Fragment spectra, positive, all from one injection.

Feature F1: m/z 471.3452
STRONG [>10%]: [453.170 / 453.336 / 471.347 [C28H48NaO4+ precursor]]
WEAK [<10%]: [81.070 [C6H9+] / 93.070 [C7H9+] / 95.086 [C7H11+] / 107.086 [C8H11+] / 109.101 [C8H13+] / 119.086 [C9H11+] / 121.101 / 133.102 / 135.117 / 147.117 / 229.087 / 413.105 / 425.175 / 428.128 / 456.157]
-> Ion formula probably C28H48NaO4+. Retention time: 410 s.
Possible structures for C28H48O4 [M+Na]+ (probability): Typhasterol, CC(C)C(C)C(O)C(O)C(C)C1CCC2C3CC(=O)C4CC(O)CCC4(C)C3CCC12C 0.10; something else 0.90

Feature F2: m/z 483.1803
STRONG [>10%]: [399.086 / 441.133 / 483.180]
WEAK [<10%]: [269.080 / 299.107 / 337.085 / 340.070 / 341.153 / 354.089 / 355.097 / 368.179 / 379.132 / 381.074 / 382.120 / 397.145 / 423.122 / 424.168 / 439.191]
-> Losses from the precursor: C3H6 to 441.133, CO2 to 439.191. Retention time: 411 s.

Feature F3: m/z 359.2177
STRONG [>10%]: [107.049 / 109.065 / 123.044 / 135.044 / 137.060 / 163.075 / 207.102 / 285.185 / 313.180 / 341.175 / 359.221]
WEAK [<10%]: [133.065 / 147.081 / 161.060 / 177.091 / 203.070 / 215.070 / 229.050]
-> Small ions: 123.044 C7H7O2+, 109.065 C7H9O+, 107.049 C7H7O+. Retention time: 413 s.

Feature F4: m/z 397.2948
STRONG [>10%]: [55.055 [C4H7+] / 57.034 [C3H5O+] / 67.055 [C5H7+] / 69.070 [C5H9+] / 81.070 [C6H9+] / 83.086 [C6H11+] / 93.070 [C7H9+] / 95.086 [C7H11+] / 97.101 [C7H13+] / 107.086 [C8H11+] / 109.101 [C8H13+] / 119.086 [C9H11+] / 121.101 / 123.117 [C9H15+] / 133.101 / 135.117 / 149.132 [C11H17+] / 263.237 [C18H31O+]]
-> Ion formula probably C23H41O5+. Retention time: 416 s.

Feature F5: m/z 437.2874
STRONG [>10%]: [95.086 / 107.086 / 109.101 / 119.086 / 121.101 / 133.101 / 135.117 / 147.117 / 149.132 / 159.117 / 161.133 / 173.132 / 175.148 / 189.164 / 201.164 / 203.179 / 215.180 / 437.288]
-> Small ions: 173.132 C13H17+, 161.133 C12H17+, 159.117 C12H15+, 149.132 C11H17+, 119.086 C9H11+, 109.101 C8H13+, 107.086 C8H11+, 95.086 C7H11+. Tentative formulas, best first: C29H41OS+ 0.14; C23H42NaO6+ 0.12. Retention time: 416 s.

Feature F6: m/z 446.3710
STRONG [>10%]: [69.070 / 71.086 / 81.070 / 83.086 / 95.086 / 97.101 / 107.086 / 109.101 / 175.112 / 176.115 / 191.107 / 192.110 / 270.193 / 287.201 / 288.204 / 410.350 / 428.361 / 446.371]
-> Losses from the precursor: H2O to 428.361, 2 H2O to 410.350. Small ions: 109.101 C8H13+, 107.086 C8H11+, 97.101 C7H13+, 95.086 C7H11+, 83.086 C6H11+, 81.070 C6H9+, 71.086 C5H11+, 69.070 C5H9+. Retention time: 420 s.

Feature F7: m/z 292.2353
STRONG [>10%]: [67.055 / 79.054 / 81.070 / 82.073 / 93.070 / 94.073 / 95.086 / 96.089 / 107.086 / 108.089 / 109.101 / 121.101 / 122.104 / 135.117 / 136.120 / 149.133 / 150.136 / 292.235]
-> Ion formula C19H31O2+; adduct and structure open. What was isolated is the M+1 isotope of that ion. Retention time: 421 s.

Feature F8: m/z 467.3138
STRONG [>10%]: [67.055 [C5H7+] / 109.101 [C8H13+] / 467.312 [C28H44NaO4+ precursor]]
WEAK [<10%]: [57.070 [C4H9+] / 69.070 [C5H9+] / 71.086 [C5H11+] / 81.070 [C6H9+] / 83.086 [C6H11+] / 85.101 [C6H13+] / 95.086 [C7H11+] / 97.101 [C7H13+] / 107.085 [C8H11+] / 119.086 [C9H11+] / 123.116 [C9H15+] / 133.101 / 145.101 / 173.117 [C9H17O3+] / 449.299]
-> Ion formula probably C28H44NaO4+. Retention time: 422 s.

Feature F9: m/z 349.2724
STRONG [>10%]: [69.070 [C5H9+] / 123.080 [C8H11O+] / 179.143 [C12H19O+] / 293.211 [C18H29O3+ (loss of C4H8)] / 349.274 [C22H37O3+ precursor]]
WEAK [<10%]: [57.070 [C4H9+] / 71.086 [C5H11+] / 81.070 [C6H9+] / 83.086 [C6H11+] / 93.070 [C7H9+] / 95.086 [C7H11+] / 107.086 [C8H11+] / 109.065 [C7H9O+] / 109.101 [C8H13+] / 119.086 [C9H11+] / 121.101 / 123.117 [C9H15+] / 331.263 [C22H35O2+ (loss of H2O)]]
-> [M+H]+ of C22H36O3; a weak lead is 12,15-Epoxy-13,14-dimethyleicosa-10,12,14-trienoic acid, CCCCCc1oc(C=CCCCCCCCCC(=O)O)c(C)c1C or something close to it. This scan alone may not settle the call. Retention time: 423 s.
Possible structures for C22H36O3 [M+H]+ (probability): 12,15-Epoxy-13,14-dimethyleicosa-10,12,14-trienoic acid, CCCCCc1oc(C=CCCCCCCCCC(=O)O)c(C)c1C 0.52; something else 0.48

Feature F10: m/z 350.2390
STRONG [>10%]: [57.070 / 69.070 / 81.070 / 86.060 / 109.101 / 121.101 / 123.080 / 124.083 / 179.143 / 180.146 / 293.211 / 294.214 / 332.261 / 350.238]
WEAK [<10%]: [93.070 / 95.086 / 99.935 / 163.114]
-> Small ions: 123.080 C8H11O+, 109.101 C8H13+, 95.086 C7H11+, 93.070 C7H9+, 86.060 C4H8NO+, 81.070 C6H9+, 69.070 C5H9+, 57.070 C4H9+. Retention time: 424 s.

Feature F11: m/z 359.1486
STRONG [>10%]: [147.044 [C9H7O2+] / 151.039 [C8H7O3+] / 161.060 [C10H9O2+] / 189.091 [C12H13O2+] / 207.102 [C12H15O3+] / 235.097 [C13H15O4+] / 359.150 [C20H23O6+ precursor]]
WEAK [<10%]: [81.070 / 109.101 / 121.101 / 125.060 / 151.075 [C9H11O2+] / 157.065 / 175.075 / 179.070 [C10H11O3+] / 179.106 / 309.111 / 341.140]
-> [M+H]+ of C20H22O6; a weak lead is COc1cc(C(=O)C(C)C(C)C(=O)c2ccc(O)c(OC)c2)ccc1O or something close to it. Retention time: 426 s.
Possible structures for C20H22O6 [M+H]+ (probability): COc1cc(C(=O)C(C)C(C)C(=O)c2ccc(O)c(OC)c2)ccc1O 0.30; COc1cc(C(=O)C2COC(c3ccc(O)c(OC)c3)C2C)ccc1O 0.03; something else 0.67

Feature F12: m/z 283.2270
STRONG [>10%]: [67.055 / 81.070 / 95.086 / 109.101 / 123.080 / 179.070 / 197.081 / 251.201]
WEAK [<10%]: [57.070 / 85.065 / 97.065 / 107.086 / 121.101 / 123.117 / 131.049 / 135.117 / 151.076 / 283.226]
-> Ion formula probably C17H31O3+. Retention time: 427 s.

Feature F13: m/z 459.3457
STRONG [>10%]: [69.070 [C5H9+] / 81.070 [C6H9+] / 83.086 [C6H11+] / 95.085 [C7H11+] / 109.101 [C8H13+] / 121.101 / 399.288 / 459.346 [C29H47O4+ precursor]]
WEAK [<10%]: [93.070 [C7H9+] / 105.070 [C8H9+] / 107.086 [C8H11+] / 123.117 [C9H15+] / 133.101 / 135.117 / 145.102 / 149.133 [C11H17+] / 159.117 [C12H15+] / 165.091 [C10H13O2+]]
-> Ion formula C29H47O4+; adduct and structure open. Retention time: 428 s.

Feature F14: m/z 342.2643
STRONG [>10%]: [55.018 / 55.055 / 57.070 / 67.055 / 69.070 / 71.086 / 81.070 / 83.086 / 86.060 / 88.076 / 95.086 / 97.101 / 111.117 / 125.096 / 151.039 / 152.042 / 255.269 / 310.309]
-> Small ions: 125.096 C8H13O+, 111.117 C8H15+, 97.101 C7H13+, 95.086 C7H11+, 88.076 C4H10NO+, 86.060 C4H8NO+, 83.086 C6H11+, 81.070 C6H9+, 71.086 C5H11+, 69.070 C5H9+, 67.055 C5H7+. Retention time: 431 s.

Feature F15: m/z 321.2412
STRONG [>10%]: [57.070 [C4H9+] / 81.070 [C6H9+] / 83.086 [C6H11+] / 95.085 [C7H11+] / 177.091 [C11H13O2+] / 205.122 [C13H17O2+] / 321.241 [C20H33O3+ precursor]]
WEAK [<10%]: [69.070 [C5H9+] / 85.065 [C5H9O+] / 93.070 [C7H9+] / 95.049 [C6H7O+] / 105.070 [C8H9+] / 107.085 [C8H11+] / 109.101 [C8H13+] / 123.116 [C9H15+] / 135.117 / 175.148 [C13H19+] / 289.181]
-> Ion formula probably C20H33O3+. This scan alone may not settle the call. Retention time: 437 s.

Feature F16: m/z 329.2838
STRONG [>10%]: [81.070 [C6H9+] / 93.070 [C7H9+] / 95.086 [C7H11+] / 107.086 [C8H11+] / 109.101 [C8H13+] / 119.086 [C9H11+] / 121.101 / 129.018 / 133.101 / 147.117 / 157.013 / 159.117 [C12H15+] / 161.132 [C12H17+] / 173.133 [C13H17+] / 189.163 [C14H21+] / 271.242 [C20H31+ (loss of C3H6O)] / 311.272 [C23H35+ (loss of H2O)] / 329.283 [C23H37O+ precursor]]
-> Ion formula C23H37O+; adduct and structure open. Retention time: 440 s.

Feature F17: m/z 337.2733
STRONG [>10%]: [55.055 [C4H7+] / 57.034 [C3H5O+] / 67.055 [C5H7+] / 69.070 [C5H9+] / 79.054 [C6H7+] / 81.070 [C6H9+] / 83.086 [C6H11+] / 93.070 [C7H9+] / 95.086 [C7H11+] / 97.101 [C7H13+] / 107.086 [C8H11+] / 109.101 [C8H13+] / 119.086 [C9H11+] / 121.101 / 123.117 [C9H15+] / 133.101 / 263.237 [C18H31O+ (loss of C3H6O2)] / 337.274 [C21H37O3+ precursor]]
-> Probably MG 18:2, C21H38O4, as [M+H-H2O]+. Retention time: 442 s.

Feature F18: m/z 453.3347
STRONG [>10%]: [81.070 [C6H9+] / 95.085 [C7H11+] / 107.085 [C8H11+] / 121.101 / 317.208 / 395.290 / 453.339 [C30H45O3+ precursor]]
WEAK [<10%]: [69.070 [C5H9+] / 93.070 [C7H9+] / 105.070 [C8H9+] / 109.101 [C8H13+] / 119.086 [C9H11+] / 123.117 [C9H15+] / 133.101 / 147.117 / 149.133 [C11H17+] / 163.148 [C12H19+] / 173.132 [C13H17+]]
-> Ion formula probably C30H45O3+. This scan alone may not settle the call. Retention time: 444 s.

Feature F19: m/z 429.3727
STRONG [>10%]: [57.070 [C4H9+] / 69.070 [C5H9+] / 81.070 [C6H9+] / 83.086 [C6H11+] / 93.070 [C7H9+] / 95.086 [C7H11+] / 97.101 [C7H13+] / 107.085 [C8H11+] / 109.101 [C8H13+] / 121.101 / 123.117 [C9H15+] / 133.101 / 135.117 / 147.117 / 149.133 [C11H17+] / 159.117 [C12H15+] / 167.070 / 411.369]
-> [M+H]+ of C29H48O2; a weak lead is CCC(CCC(C)C1CCC2C3C(=O)C=C4CC(O)CCC4(C)C3CCC12C)C(C)C or something close to it. Class: Steroids and steroid derivatives. Retention time: 446 s.
Possible structures for C29H48O2 [M+H]+ (probability): CCC(CCC(C)C1CCC2C3C(=O)C=C4CC(O)CCC4(C)C3CCC12C)C(C)C 0.27; Stigmastane-3,6-dione, CCC(CCC(C)C1CCC2C3CC(=O)C4CC(=O)CCC4(C)C3CCC12C)C(C)C 0.08; CCC(CCC(C)C1CCC2C3C(C=O)=C4CC(O)CCC4(C)C3CCC12C)C(C)C 0.04; CCC(CCC(C)C1CCC2C3C(=O)C(=O)C4CCCCC4(C)C3CCC12C)C(C)C 0.03; something else 0.58

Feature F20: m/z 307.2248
STRONG [>10%]: [67.055 [C5H7+] / 81.070 [C6H9+] / 93.070 [C7H9+] / 95.086 [C7H11+] / 107.086 [C8H11+] / 109.101 [C8H13+] / 121.101 / 307.225 [C17H32NaO3+ precursor]]
WEAK [<10%]: [69.070 [C5H9+] / 79.054 [C6H7+] / 123.117 [C9H15+] / 133.101 / 135.116 / 145.101 / 147.116 / 151.112 [C10H15O+] / 163.112 [C11H15O+] / 275.201]
-> Ion formula probably C17H32NaO3+. Another ion of the same compound would help confirm this. Retention time: 450 s.

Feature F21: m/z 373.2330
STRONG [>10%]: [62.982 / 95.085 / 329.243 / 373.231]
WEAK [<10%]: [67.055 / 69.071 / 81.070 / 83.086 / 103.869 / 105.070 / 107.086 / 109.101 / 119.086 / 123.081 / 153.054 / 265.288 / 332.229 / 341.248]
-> Losses from the precursor: CO2 to 329.243. Small ions: 119.086 C9H11+, 109.101 C8H13+, 105.070 C8H9+, 95.085 C7H11+, 81.070 C6H9+. Retention time: 460 s.

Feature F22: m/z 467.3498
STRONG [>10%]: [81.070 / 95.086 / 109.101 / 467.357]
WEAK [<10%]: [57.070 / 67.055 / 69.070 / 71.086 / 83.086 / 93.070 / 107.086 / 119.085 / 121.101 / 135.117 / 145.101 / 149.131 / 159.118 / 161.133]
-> Small ions: 161.133 C12H17+, 119.085 C9H11+, 109.101 C8H13+, 107.086 C8H11+, 95.086 C7H11+, 93.070 C7H9+, 83.086 C6H11+, 81.070 C6H9+, 71.086 C5H11+, 69.070 C5H9+, 67.055 C5H7+, 57.070 C4H9+. Tentative formulas, best first: C24H52O6P+ 0.41; C29H48NaO3+ 0.22. Retention time: 461 s.

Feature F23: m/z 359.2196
STRONG [>10%]: [147.044 [C9H7O2+] / 151.039 [C8H7O3+] / 161.060 [C10H9O2+] / 189.091 [C12H13O2+] / 207.102 [C12H15O3+] / 235.096 / 359.219 [C20H32NaO4+ precursor]]
WEAK [<10%]: [81.070 [C6H9+] / 95.085 / 109.101 / 125.059 [C7H9O2+] / 149.131 / 151.076 [C9H11O2+] / 157.065 / 174.068 / 179.069 [C10H11O3+] / 309.113 / 341.139]
-> Ion formula probably C20H32NaO4+. Retention time: 467 s.

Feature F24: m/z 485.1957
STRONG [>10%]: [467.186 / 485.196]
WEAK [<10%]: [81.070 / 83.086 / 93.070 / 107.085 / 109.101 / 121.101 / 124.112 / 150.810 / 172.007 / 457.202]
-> Losses from the precursor: H2O to 467.186, CO to 457.202. Small ions: 124.112 C8H14N+, 109.101 C8H13+, 107.085 C8H11+, 93.070 C7H9+, 83.086 C6H11+, 81.070 C6H9+. Retention time: 468 s.

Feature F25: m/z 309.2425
STRONG [>10%]: [67.055 [C5H7+] / 69.070 [C5H9+] / 71.086 [C5H11+] / 79.054 [C6H7+] / 81.070 [C6H9+] / 93.070 [C7H9+] / 95.049 [C6H7O+] / 95.086 [C7H11+] / 97.101 [C7H13+] / 99.081 [C6H11O+] / 107.085 [C8H11+] / 109.101 [C8H13+] / 125.096 [C8H13O+] / 133.101 / 147.117 / 151.112 [C10H15O+] / 161.132 [C12H17+] / 277.216 [C18H29O2+ (loss of CH4O)]]
-> Probably FA 18:3;O methyl ester, C19H32O3, as [M+H]+. Retention time: 469 s.

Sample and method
Source given for the study: environmental samples
Mass spectrometer: Q Exactive
Preparation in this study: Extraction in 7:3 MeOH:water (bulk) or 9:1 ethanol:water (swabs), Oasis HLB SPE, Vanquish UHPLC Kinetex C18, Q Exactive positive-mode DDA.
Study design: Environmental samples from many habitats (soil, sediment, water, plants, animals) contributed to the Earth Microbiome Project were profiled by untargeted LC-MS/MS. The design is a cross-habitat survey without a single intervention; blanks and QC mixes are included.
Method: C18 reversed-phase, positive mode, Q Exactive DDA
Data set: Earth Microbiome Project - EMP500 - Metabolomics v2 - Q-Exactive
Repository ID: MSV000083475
